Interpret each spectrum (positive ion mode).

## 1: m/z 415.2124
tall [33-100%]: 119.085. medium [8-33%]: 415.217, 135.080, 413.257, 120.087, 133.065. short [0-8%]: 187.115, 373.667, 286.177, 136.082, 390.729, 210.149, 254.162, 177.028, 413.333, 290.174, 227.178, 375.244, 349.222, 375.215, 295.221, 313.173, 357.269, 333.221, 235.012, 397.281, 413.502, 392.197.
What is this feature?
Fragment formulas: 227.178 C17H23+, 135.080 C9H11O+, 133.065 C9H9O+, 119.085 C9H11+. C24H31O6+; most likely C24H30O6 as [M+H]+. No structure assigned. Confidence 0.80. Retention time: 319 s.

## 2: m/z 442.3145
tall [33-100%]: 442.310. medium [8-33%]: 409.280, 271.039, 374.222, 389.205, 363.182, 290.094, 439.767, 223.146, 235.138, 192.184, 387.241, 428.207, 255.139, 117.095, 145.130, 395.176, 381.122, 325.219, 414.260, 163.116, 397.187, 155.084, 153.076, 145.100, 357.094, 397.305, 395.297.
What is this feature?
Ion formula C22H45NNaO6+; adduct and structure open. This ion alone may not settle the call. Some main peaks are unassigned, so the spectrum may be mixed. Retention time: 321 s.

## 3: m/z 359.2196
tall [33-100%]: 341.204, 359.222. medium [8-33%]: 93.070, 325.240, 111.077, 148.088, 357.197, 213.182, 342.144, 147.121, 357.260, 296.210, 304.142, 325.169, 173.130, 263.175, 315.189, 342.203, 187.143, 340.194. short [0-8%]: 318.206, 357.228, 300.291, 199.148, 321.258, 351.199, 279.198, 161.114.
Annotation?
Ion formula C20H32NaO4+; adduct and structure open. This scan alone may not settle the call. Retention time: 328 s.

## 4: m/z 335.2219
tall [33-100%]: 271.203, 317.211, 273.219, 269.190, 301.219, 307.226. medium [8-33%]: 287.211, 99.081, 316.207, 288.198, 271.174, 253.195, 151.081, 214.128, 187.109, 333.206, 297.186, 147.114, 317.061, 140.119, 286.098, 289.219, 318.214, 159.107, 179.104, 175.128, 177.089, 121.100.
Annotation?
Mass differences fit H2O to 317.211, CO to 307.226, CH2O2 to 289.219, CH2O2 + H2O to 271.203. No confident formula. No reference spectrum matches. Retention time: 326 s.

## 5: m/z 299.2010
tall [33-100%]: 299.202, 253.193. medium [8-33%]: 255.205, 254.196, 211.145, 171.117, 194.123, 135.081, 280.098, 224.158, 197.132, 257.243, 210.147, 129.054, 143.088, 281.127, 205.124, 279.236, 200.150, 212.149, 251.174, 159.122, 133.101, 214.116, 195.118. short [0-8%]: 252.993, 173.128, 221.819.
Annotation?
Tentative composition C20H27O2+. Retention time: 322 s.

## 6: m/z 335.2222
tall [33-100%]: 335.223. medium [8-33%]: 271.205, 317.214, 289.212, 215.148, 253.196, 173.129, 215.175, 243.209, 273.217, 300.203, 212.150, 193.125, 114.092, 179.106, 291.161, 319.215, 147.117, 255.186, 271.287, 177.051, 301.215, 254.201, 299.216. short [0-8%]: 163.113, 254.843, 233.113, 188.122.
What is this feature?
Mass differences fit H2O to 317.214, CH2O2 + H2O to 271.205. C20H31O4+; most likely C20H30O4 as [M+H]+. No structure assigned. Retention time: 328 s.

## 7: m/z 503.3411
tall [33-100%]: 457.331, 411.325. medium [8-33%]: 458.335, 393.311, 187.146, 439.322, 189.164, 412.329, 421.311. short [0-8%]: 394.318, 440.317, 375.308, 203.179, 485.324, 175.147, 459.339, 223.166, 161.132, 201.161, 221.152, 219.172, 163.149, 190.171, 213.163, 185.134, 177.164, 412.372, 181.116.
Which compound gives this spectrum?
Mass differences fit CH2O2 + H2O to 439.322. Fragment formulas: 457.331 C29H45O4+, 411.325 C28H43O2+. C30H47O6+; most likely C30H46O6 as [M+H]+. No structure assigned. Confidence 0.88. Retention time: 328 s.
Candidates for C30H46O6 [M+H]+, with the chance of each: 11% Medicagenic acid, CC1(C)CCC2(C(=O)O)CCC3(C)C(=CCC4C5(C)CC(O)C(O)C(C)(C(=O)O)C5CCC43C)C2C1; 4% CC1(C)CCC2(C(=O)O)CCC3(C)C(=CCC4C(C)(CC(=O)O)C(C(C)(C)C(=O)O)CCC43C)C2C1; 4% C=C(C)C1CCC2(C(=O)O)CCC3(C)C(CCC4C(C)(CC(=O)O)C(C(C)(C)C(=O)O)CCC43C)C12; 81% not listed

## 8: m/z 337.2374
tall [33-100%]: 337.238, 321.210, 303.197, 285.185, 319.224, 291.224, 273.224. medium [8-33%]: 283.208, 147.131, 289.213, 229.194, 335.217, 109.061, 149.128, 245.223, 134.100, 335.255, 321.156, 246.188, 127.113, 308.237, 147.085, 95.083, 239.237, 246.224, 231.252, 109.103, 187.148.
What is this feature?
Mass differences fit H2O to 319.224, 3 H2O to 283.208. Fragment formulas: 303.197 C19H27O3+, 285.185 C19H25O2+. Tentative composition C20H33O4+. Retention time: 321 s.

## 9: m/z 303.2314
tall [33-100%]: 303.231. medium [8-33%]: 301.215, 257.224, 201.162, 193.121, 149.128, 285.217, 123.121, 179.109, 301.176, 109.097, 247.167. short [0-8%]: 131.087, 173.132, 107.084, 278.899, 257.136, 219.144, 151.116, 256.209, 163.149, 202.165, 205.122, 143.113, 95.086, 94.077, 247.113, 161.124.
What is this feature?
Mass differences fit CH2O2 to 257.224, C4H8 to 247.167. Assigned ions: 257.224 C19H29+, 201.162 C15H21+, 193.121 C12H17O2+. Ion formula C20H31O2+; adduct and structure open. Retention time: 319 s.

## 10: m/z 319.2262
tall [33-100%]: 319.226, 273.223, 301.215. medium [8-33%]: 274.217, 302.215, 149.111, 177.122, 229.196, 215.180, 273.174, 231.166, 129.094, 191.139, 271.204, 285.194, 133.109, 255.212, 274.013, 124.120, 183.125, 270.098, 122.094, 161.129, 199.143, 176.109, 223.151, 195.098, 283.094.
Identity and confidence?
Mass differences fit H2O to 301.215, CH2O2 to 273.223, CH2O2 + H2O to 255.212. Fragment formulas: 301.215 C20H29O2+, 273.223 C19H29O+, 229.196 C17H25+, 215.180 C16H23+. C20H31O3+; most likely C20H30O3 as [M+H]+. No structure assigned. Retention time: 319 s.

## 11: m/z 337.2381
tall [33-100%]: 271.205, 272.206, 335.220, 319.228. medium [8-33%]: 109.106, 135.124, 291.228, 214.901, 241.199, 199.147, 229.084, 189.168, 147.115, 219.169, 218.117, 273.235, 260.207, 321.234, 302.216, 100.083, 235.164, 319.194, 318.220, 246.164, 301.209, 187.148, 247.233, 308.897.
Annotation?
Mass differences fit H2O to 319.228. Fragment formulas: 319.228 C20H31O3+, 271.205 C19H27O+, 187.148 C14H19+, 147.115 C11H15+. Tentative composition C20H33O4+. Some main peaks are unassigned, so the spectrum may be mixed. Retention time: 325 s.

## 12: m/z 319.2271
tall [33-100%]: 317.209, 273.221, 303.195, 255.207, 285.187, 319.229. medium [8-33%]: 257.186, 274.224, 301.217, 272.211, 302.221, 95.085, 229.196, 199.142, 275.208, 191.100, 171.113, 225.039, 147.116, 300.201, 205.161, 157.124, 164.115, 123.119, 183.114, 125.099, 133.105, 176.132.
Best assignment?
Mass differences fit H2O to 301.217, CH2O2 to 273.221. Ion formula C20H31O3+; adduct and structure open. Confidence 0.99. Retention time: 321 s.
Candidates for C20H30O3 [M+H]+, with the chance of each: 13% Isosteviol, CC12CCC3C(CCC4C(C)(C(=O)O)CCCC34C)(CC1=O)C2; 87% not listed

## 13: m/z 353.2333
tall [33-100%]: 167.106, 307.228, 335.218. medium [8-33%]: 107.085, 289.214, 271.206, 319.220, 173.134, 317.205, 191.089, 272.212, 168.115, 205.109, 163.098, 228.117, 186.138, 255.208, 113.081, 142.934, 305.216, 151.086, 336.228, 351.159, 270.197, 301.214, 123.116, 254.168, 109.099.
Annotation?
Mass differences fit CH2O2 to 307.228, CH2O2 + H2O to 289.214. Main product ions: 335.218 C20H31O4+, 307.228 C19H31O3+, 167.106 C10H15O2+, 107.085 C8H11+. C20H33O5+; most likely C20H32O5 as [M+H]+. No structure assigned. Confidence 0.77. Retention time: 318 s.
Candidates for C20H32O5 [M+H]+, with the chance of each: 15% CC1(C(=O)O)CCCC2(C)C3CCC4(O)CC3(CCC12)CC4(O)CO; 85% not listed

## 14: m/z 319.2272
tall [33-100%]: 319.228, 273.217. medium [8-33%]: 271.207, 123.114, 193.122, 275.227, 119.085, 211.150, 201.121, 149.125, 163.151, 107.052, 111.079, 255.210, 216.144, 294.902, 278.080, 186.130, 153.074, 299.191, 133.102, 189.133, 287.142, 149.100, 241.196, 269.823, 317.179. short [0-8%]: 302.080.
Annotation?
Mass differences fit CH2O2 + H2O to 255.210. Main product ions: 271.207 C19H27O+, 193.122 C12H17O2+, 119.085 C9H11+, 111.079 C7H11O+. Tentative composition C20H31O3+. Retention time: 318 s.

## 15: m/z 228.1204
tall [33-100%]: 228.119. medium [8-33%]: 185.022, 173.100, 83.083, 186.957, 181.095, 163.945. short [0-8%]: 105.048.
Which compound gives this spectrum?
Ion formula C9H19NNaO4+; adduct and structure open. This ion alone may not settle the call. Retention time: 328 s.

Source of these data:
Organism or sample type: Homo sapiens
Instrument: maXis
Study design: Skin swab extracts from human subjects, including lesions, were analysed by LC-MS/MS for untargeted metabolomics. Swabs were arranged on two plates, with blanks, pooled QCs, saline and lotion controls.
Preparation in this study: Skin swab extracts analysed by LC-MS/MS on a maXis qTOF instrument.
This injection: material: skin swab extract
Data set: skin swabs
